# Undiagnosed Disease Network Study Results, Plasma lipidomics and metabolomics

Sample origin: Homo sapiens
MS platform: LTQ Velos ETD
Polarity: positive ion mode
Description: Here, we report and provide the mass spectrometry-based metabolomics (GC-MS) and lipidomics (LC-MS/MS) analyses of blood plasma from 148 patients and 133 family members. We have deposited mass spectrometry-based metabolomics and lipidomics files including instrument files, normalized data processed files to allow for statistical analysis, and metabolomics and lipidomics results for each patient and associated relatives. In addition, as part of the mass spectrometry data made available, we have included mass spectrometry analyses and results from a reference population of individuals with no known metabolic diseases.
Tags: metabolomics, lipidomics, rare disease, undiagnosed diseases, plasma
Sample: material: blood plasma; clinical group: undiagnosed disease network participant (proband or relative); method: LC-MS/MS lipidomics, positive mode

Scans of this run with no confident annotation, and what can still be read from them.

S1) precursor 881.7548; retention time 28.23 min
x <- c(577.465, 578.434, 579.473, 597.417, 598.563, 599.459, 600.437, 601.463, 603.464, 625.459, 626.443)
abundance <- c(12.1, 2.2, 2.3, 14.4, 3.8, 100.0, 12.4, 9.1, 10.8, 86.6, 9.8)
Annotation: Composition C55H102NaO6+; not identified further. A better scan would help confirm this.

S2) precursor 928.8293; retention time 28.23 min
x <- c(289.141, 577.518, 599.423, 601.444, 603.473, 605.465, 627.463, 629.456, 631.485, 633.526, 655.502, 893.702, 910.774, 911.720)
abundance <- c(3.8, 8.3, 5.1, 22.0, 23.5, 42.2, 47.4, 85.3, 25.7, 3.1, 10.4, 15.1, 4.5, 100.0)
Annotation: Ion formula probably C59H110NO6+. Some main peaks are unassigned, so the spectrum may be mixed.

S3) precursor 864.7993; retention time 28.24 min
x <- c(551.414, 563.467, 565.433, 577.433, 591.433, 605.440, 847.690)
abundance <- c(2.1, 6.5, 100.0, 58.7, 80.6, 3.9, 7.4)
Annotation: Ion formula probably C54H106NO6+. A better scan would help confirm this. Some main peaks are unassigned, so the spectrum may be mixed.
